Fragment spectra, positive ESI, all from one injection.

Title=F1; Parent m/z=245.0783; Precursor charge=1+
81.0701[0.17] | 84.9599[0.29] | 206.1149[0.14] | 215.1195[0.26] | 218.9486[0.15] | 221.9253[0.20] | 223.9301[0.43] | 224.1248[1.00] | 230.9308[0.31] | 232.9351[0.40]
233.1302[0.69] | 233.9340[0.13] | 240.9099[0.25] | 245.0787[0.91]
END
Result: Ion formula probably C12H14NaO4+. This scan alone may not settle the call. Some main peaks are unassigned, so the spectrum may be mixed. tR 296 s.

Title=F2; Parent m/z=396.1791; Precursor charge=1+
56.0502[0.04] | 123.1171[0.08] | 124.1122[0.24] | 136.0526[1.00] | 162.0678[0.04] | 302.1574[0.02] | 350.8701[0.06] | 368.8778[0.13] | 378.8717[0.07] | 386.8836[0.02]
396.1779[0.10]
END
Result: Low-mass fragments fit 124.1122 C8H14N+, 123.1171 C9H15+. No formula scored well. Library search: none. tR 296 s.

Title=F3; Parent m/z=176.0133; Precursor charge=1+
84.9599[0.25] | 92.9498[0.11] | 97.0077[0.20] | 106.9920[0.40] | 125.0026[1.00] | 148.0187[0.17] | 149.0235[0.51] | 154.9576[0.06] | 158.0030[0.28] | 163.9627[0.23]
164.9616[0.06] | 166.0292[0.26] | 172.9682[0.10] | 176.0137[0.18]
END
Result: Probably not a sample metabolite as such: calcium adduct ion, CaC6H6N3O+. tR 296 s.

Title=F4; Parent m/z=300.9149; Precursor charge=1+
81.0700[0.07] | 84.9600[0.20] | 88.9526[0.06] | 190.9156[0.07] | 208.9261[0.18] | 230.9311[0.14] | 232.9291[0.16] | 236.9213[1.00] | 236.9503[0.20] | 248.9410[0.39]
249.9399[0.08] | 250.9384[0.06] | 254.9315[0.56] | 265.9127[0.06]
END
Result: Likely inorganic or metal-containing ion. tR 297 s.

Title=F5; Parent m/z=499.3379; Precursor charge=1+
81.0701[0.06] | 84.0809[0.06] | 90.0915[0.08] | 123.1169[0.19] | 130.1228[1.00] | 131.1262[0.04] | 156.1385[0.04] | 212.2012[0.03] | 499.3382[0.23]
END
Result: Low-mass fragments fit 130.1228 C7H16NO+, 123.1169 C9H15+, 90.0915 C4H12NO+, 84.0809 C5H10N+, 81.0701 C6H9+. Tentative formulas, best first: C26H47N2O7+ (94% of fragment height). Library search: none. tR 298 s.

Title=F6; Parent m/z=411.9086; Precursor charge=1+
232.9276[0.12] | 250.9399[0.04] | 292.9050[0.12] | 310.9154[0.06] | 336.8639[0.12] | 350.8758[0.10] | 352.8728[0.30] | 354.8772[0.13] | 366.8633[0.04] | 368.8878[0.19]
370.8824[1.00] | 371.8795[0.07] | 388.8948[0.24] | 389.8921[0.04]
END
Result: Likely inorganic or metal-containing ion. tR 299 s.

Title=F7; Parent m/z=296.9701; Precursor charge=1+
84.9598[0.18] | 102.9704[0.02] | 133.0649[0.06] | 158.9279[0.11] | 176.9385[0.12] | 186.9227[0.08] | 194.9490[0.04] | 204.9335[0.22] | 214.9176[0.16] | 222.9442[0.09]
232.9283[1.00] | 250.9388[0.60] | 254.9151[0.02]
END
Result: Likely inorganic or metal-containing ion. tR 301 s.

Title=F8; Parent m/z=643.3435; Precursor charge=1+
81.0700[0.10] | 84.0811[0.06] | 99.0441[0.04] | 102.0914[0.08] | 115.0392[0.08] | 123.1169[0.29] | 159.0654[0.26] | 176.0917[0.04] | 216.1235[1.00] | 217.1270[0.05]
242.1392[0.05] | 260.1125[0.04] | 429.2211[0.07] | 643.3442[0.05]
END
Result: Low-mass fragments fit 123.1169 C9H15+, 115.0392 C5H7O3+, 102.0914 C5H12NO+, 84.0811 C5H10N+, 81.0700 C6H9+. Tentative formulas, best first: C31H51N2O12+ (96% of fragment height). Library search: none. tR 301 s.

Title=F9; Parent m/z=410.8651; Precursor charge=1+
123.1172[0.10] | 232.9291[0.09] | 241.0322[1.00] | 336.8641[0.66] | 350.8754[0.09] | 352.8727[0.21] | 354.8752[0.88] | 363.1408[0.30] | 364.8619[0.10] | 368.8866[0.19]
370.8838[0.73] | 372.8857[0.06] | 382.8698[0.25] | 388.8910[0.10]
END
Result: Likely inorganic or metal-containing ion. tR 302 s.

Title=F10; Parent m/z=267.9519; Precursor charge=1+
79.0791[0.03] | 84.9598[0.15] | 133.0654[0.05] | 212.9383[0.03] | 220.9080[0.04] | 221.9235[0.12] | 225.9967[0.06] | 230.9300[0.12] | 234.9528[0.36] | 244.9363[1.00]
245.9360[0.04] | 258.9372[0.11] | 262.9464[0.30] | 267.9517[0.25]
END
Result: Likely inorganic or metal-containing ion. tR 303 s.

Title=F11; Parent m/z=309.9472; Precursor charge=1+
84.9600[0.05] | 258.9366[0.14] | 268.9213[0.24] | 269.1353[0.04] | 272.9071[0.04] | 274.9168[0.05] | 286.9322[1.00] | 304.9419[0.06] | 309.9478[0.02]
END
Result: Likely inorganic or metal-containing ion. tR 306 s.

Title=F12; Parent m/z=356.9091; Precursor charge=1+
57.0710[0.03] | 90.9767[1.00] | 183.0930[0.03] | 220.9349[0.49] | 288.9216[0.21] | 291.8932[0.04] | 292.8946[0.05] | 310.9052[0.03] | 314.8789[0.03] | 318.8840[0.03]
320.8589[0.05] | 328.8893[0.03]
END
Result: Likely inorganic or metal-containing ion. This scan alone may not settle the call. tR 306 s.

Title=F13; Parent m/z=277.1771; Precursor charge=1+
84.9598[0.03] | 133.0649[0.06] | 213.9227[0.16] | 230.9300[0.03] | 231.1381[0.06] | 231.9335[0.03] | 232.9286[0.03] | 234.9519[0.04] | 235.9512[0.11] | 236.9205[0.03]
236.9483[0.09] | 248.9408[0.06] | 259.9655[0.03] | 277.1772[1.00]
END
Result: Ion formula probably C15H26NaO3+. This scan alone may not settle the call. tR 308 s.

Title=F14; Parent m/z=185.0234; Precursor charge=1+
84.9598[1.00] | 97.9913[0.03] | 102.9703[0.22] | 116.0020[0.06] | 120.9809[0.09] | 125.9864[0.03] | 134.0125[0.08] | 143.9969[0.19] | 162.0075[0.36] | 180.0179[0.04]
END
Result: Probably not a sample metabolite as such: calcium adduct ion, CaC5H9N2O3+. tR 308 s.

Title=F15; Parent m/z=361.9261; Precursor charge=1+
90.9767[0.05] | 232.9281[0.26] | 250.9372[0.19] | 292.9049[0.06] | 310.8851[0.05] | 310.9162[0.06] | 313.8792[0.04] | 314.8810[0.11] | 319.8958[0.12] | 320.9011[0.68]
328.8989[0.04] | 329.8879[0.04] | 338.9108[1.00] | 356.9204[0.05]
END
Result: Likely inorganic or metal-containing ion. tR 309 s.

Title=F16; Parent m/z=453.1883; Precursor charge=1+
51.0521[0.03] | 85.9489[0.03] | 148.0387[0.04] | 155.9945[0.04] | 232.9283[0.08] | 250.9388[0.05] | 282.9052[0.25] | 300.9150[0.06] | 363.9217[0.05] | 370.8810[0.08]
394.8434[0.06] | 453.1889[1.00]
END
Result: Composition C24H30NaO7+; not identified further. Another ion of the same compound would help confirm this. tR 310 s.

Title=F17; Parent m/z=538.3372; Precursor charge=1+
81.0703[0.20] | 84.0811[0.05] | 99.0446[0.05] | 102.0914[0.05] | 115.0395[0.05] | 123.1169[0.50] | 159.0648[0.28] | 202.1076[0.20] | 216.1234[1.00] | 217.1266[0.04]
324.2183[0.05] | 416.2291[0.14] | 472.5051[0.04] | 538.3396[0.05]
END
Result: Tentative formulas, best first: C29H48NO8+ (82% of fragment height). If C29H48NO8+: assigned ions: 416.2291 C20H34NO8+, 324.2183 C18H30NO4+, 216.1234 C10H18NO4+, 202.1076 C9H16NO4+, 159.0648 C7H11O4+, 123.1169 C9H15+, 115.0395 C5H7O3+, 102.0914 C5H12NO+, 99.0446 C5H7O2+, 84.0811 C5H10N+, 81.0703 C6H9+. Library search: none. tR 312 s.

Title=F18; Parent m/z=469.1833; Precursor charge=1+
69.0340[0.03] | 89.0599[0.03] | 133.0648[1.00] [C9H9O+] | 134.0682[0.03] | 169.0475[0.03] | 171.1382[0.09] [C10H19O2+] | 319.1148[0.34] [C15H20NaO6+] | 469.1832[0.53] [C24H30NaO8+ (precursor)]
END
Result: Ion formula probably C24H30NaO8+. tR 312 s.

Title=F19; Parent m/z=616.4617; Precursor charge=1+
57.0340[0.10] [C3H5O+] | 59.0496[1.00] [C3H7O+] | 90.9767[0.03] | 99.0803[0.02] | 117.0910[0.47] [C6H13O2+] | 175.1329[0.15] [C9H19O3+] | 233.1745[0.06] [C12H25O4+] | 447.3456[0.02]
END
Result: [M+NH4]+ of C30H62O11, probably PPG (10), CC(O)COC(C)COC(C)COC(C)COC(C)COC(C)COC(C)COC(C)COC(C)COC(C)CO. Class: Organooxygen compounds. tR 313 s.
Possible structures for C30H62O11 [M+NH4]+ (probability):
PPG (10), CC(O)COC(C)COC(C)COC(C)COC(C)COC(C)COC(C)COC(C)COC(C)COC(C)CO, p=81%
CC(O)COC(C)COC(C)COC(C)COC(C)COCC(C)OCC(C)OCC(C)OCC(C)OCC(C)O, p=6%
none of these, p=13%

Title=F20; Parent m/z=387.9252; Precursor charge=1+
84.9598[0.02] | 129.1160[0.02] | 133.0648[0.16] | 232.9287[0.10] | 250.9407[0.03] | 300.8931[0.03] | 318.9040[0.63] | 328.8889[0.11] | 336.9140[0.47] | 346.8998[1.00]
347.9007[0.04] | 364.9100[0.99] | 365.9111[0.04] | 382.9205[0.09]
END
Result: Likely inorganic or metal-containing ion. tR 314 s.

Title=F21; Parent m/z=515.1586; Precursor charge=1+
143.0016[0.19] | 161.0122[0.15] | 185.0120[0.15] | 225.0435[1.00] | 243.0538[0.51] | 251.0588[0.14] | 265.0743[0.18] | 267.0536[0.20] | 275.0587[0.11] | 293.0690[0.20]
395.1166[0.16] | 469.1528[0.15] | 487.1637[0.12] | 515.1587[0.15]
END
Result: Neutral losses: CO to 487.1637, CH2O2 to 469.1528. No formula scored well. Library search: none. tR 315 s.

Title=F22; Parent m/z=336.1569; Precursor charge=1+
56.0500[0.03] | 81.0700[0.02] | 123.1168[0.11] [C9H15+] | 124.1121[0.28] [C8H14N+] | 136.0524[1.00] [C5H11ClNO+] | 137.0560[0.03] | 162.0681[0.04] | 242.1386[0.06] [C12H20NO4+] | 336.1569[0.16] [C15H27ClNO5+ (precursor)]
END
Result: Ion formula probably C15H27ClNO5+. tR 317 s.
Possible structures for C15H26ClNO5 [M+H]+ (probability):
CC1(C)CC(OC(=O)CCC(=O)O)CC(C)(C)N1OCCCl (in silico), p=15%
none of these, p=85%

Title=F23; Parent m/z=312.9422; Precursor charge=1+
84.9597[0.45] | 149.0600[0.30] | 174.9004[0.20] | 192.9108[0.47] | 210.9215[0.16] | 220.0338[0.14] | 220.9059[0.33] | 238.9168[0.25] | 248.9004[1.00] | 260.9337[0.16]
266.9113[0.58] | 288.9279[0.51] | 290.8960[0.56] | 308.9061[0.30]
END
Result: Likely inorganic or metal-containing ion. tR 318 s.

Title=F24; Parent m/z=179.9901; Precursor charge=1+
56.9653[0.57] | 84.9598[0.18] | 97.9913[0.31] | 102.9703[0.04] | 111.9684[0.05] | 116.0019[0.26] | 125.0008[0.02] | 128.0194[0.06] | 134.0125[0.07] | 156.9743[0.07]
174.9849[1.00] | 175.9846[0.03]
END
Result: Probably not a sample metabolite as such: calcium adduct ion, CaC5H6N3S+. tR 320 s.

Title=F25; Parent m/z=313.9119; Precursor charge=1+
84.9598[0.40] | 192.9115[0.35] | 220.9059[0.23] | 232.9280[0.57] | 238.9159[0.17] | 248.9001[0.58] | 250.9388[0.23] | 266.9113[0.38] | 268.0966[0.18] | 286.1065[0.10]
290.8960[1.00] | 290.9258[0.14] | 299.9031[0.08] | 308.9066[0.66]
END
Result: Likely inorganic or metal-containing ion. tR 321 s.

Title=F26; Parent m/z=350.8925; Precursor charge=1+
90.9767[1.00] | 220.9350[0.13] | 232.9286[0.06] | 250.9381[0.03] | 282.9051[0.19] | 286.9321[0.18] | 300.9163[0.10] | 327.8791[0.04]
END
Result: Likely inorganic or metal-containing ion. tR 321 s.

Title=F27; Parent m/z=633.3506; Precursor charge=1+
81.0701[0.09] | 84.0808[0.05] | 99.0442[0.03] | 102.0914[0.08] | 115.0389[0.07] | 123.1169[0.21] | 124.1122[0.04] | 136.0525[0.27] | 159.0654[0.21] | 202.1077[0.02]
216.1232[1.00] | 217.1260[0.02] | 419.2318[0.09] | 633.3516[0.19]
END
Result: Low-mass fragments fit 123.1169 C9H15+, 115.0389 C5H7O3+, 102.0914 C5H12NO+, 84.0808 C5H10N+, 81.0701 C6H9+. No formula scored well. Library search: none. tR 323 s.

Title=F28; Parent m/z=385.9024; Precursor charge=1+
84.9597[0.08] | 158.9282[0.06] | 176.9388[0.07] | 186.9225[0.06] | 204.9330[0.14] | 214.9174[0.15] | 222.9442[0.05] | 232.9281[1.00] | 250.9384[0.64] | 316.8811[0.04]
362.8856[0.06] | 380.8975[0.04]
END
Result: Likely inorganic or metal-containing ion. tR 323 s.

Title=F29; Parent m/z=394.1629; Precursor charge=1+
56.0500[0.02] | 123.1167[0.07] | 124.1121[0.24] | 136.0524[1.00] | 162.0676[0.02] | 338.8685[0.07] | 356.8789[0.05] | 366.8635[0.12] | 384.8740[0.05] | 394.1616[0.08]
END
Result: Low-mass fragments fit 124.1121 C8H14N+, 123.1167 C9H15+. Tentative formulas, best first: C23H24NO5+ (59% of fragment height); C16H29NO8P+ (63% of fragment height). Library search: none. tR 326 s.

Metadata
MS platform: Q Exactive
Study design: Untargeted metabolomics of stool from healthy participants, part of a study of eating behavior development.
Run details: method: C18 RP-UHPLC, Q Exactive, positive mode; run type: blank
Title: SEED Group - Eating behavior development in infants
Keywords: Metabolomics
